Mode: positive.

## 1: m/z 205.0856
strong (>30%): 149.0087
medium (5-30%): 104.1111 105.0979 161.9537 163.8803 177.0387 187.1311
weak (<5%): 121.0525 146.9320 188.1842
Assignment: Tentative composition C12H13O3+. A better scan would help confirm this. Much of the strong signal is not assigned to this ion. tR 10.7 min.

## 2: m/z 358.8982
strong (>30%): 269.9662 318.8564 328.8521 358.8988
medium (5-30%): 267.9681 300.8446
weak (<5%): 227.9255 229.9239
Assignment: Likely inorganic or metal-containing ion. Estimated probability 0.80. tR 10.7 min.

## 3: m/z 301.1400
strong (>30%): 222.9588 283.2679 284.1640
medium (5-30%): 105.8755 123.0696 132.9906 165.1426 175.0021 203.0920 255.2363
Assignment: Composition C16H22NaO4+; not identified further. Another ion of the same compound would help confirm this. tR 10.5 min.

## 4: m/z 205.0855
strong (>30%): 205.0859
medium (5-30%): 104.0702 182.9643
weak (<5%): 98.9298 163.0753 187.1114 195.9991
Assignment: Tentative composition C12H13O3+. A better scan would help confirm this. tR 10.9 min.

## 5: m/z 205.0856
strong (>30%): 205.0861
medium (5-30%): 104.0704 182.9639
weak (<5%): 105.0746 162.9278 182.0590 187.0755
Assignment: Tentative composition C12H13O3+. A better scan would help confirm this. tR 9.7 min.

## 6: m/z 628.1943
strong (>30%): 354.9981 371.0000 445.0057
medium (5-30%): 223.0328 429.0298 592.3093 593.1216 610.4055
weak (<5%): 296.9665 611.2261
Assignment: Likely siloxane background ion. A better scan would help confirm this. Estimated probability 0.93. tR 10.2 min.

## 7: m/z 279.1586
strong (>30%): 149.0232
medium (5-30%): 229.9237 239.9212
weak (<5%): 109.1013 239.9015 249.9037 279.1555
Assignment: Ion C16H23O4+, likely [M+H]+ of C16H22O4; structure open. Class: Benzene and substituted derivatives. Estimated probability 0.91. tR 10.1 min.
Possible structures for C16H22O4 [M+H]+ (probability): Dibutyl phthalate, CCCCOC(=O)c1ccccc1C(=O)OCCCC, p=0.30 | Diisobutyl phthalate, CC(C)COC(=O)c1ccccc1C(=O)OCC(C)C, p=0.08 | MEHP, CCCCC(CC)COC(=O)c1ccccc1C(=O)O, p=0.05 | Octyl hydrogen phthalate, CCCCCCCCOC(=O)c1ccccc1C(=O)O, p=0.05 | none of these, p=0.52
Fragment ions: 149.0232 C8H5O3+

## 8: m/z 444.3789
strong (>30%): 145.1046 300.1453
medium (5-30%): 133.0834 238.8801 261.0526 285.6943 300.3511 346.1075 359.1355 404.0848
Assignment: Likely siloxane background ion. A better scan would help confirm this. Estimated probability 0.93. tR 9.7 min.

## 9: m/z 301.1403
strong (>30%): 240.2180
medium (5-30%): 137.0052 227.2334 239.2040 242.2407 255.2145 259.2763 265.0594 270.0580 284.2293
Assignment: Tentative composition C16H22NaO4+. A better scan would help confirm this. Much of the strong signal is not assigned to this ion. tR 10.7 min.

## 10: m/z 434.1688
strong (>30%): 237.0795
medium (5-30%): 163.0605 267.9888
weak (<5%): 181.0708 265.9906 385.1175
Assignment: Tentative composition C22H26F2N3O2S+. A better scan would help confirm this. tR 10.1 min.

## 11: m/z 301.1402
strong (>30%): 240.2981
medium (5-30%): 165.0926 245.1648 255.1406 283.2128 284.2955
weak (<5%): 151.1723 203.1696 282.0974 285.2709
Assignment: Composition C16H22NaO4+; not identified further. Another ion of the same compound would help confirm this. Much of the strong signal is not assigned to this ion. tR 9.9 min.

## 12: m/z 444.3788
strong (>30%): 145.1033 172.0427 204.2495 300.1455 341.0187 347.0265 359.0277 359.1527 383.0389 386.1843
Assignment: Likely siloxane background ion. A better scan would help confirm this. Estimated probability 0.93. tR 10.3 min.

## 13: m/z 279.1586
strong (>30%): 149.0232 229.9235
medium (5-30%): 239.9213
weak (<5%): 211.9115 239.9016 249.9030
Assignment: [M+H]+ of C16H22O4; a weak lead is Dibutyl phthalate, CCCCOC(=O)c1ccccc1C(=O)OCCCC or something close to it. Estimated probability 0.54. tR 9.9 min.
Possible structures for C16H22O4 [M+H]+ (probability): Dibutyl phthalate, CCCCOC(=O)c1ccccc1C(=O)OCCCC, p=0.35 | none of these, p=0.65
Fragment ions: 149.0232 C8H5O3+

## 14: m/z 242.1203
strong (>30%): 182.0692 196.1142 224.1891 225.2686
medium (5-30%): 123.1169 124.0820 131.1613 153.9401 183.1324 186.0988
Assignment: Tentative composition C12H20NO2S+. A better scan would help confirm this. Much of the strong signal is not assigned to this ion. tR 10.6 min.

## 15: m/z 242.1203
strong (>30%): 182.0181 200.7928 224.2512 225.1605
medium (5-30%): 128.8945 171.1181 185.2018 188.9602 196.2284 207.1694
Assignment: Tentative composition C12H20NO2S+. A better scan would help confirm this. Much of the strong signal is not assigned to this ion. tR 10.4 min.

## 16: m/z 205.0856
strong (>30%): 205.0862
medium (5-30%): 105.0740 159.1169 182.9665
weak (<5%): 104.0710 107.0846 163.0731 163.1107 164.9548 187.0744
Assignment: Tentative composition C12H13O3+. A better scan would help confirm this. tR 10.2 min.

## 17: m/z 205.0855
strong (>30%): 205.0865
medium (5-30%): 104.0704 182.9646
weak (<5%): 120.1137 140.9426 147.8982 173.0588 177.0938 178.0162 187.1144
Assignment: Tentative composition C12H13O3+. A better scan would help confirm this. tR 10.5 min.

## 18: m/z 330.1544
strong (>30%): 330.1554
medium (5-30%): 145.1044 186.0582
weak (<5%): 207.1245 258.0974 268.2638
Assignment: Formula candidates: C16H28NO2S2+ (score 0.69, explains 93%). If right, neutral C16H27NO2S2, [M+H]+. Under C16H28NO2S2+: fragments: 258.0974 C12H20NOS2+, 186.0582 C8H12NO2S+, 145.1044 C8H17S+. tR 9.9 min.

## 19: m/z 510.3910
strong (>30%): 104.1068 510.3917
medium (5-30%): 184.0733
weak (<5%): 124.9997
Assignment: Probably LPC O-18:0, C26H56NO6P, as [M+H]+. Estimated probability 0.76. tR 10.0 min.
Fragment ions: 510.3917 C26H57NO6P+ precursor | 184.0733 C5H15NO4P+ | 124.9997 C2H6O4P+ | 104.1068 C5H14NO+

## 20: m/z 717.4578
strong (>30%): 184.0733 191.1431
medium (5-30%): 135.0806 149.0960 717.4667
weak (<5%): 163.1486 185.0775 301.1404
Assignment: Low-mass fragments fit 149.0960 C10H13O+, 135.0806 C9H11O+. tR 10.5 min.

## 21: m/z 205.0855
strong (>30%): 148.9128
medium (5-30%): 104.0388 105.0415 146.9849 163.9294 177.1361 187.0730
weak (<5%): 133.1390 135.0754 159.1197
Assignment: Tentative composition C12H13O3+. A better scan would help confirm this. Much of the strong signal is not assigned to this ion. tR 10.5 min.

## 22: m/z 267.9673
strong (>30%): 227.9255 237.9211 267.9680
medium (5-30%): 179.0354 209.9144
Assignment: Likely inorganic or metal-containing ion. Estimated probability 0.80. tR 10.6 min.

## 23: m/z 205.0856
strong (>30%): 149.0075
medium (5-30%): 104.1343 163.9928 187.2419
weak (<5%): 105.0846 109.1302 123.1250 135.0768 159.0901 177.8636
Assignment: Tentative composition C12H13O3+. A better scan would help confirm this. Much of the strong signal is not assigned to this ion. tR 9.9 min.

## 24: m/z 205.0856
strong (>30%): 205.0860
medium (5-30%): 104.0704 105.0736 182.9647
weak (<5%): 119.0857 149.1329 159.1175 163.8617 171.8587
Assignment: Tentative composition C12H13O3+. A better scan would help confirm this. tR 10.3 min.

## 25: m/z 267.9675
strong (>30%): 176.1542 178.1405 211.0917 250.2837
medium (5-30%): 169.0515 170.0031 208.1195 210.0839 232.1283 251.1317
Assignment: Likely inorganic or metal-containing ion. A better scan would help confirm this. Estimated probability 0.78. tR 10.8 min.

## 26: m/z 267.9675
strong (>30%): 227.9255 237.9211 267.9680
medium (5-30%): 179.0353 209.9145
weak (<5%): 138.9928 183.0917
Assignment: Likely inorganic or metal-containing ion. Estimated probability 0.80. tR 10.8 min.

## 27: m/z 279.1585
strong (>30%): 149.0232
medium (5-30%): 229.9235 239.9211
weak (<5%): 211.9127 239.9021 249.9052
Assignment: Ion C16H23O4+, likely [M+H]+ of C16H22O4; structure open. A better scan would help confirm this. Estimated probability 0.72. tR 10.8 min.
Possible structures for C16H22O4 [M+H]+ (probability): Dibutyl phthalate, CCCCOC(=O)c1ccccc1C(=O)OCCCC, p=0.25 | Diisobutyl phthalate, CC(C)COC(=O)c1ccccc1C(=O)OCC(C)C, p=0.06 | Octyl hydrogen phthalate, CCCCCCCCOC(=O)c1ccccc1C(=O)O, p=0.06 | none of these, p=0.63
Fragment ions: 149.0232 C8H5O3+

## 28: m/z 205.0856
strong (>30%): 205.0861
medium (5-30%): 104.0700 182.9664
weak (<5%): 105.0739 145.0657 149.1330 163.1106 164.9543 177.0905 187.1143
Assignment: Tentative composition C12H13O3+. A better scan would help confirm this. tR 9.9 min.

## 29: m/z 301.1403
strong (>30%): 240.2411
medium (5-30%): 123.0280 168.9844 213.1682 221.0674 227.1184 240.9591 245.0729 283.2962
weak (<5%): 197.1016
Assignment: Tentative composition C16H22NaO4+. A better scan would help confirm this. Much of the strong signal is not assigned to this ion. tR 10.3 min.

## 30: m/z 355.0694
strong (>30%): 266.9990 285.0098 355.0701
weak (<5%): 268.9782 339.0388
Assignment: Likely siloxane background ion. Estimated probability 0.95. tR 10.2 min.

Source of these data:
Species: Homo sapiens
Instrument: LTQ Velos ETD
Clinical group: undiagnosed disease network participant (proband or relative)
Material: blood plasma
Method: LC-MS/MS lipidomics positive mode
Title: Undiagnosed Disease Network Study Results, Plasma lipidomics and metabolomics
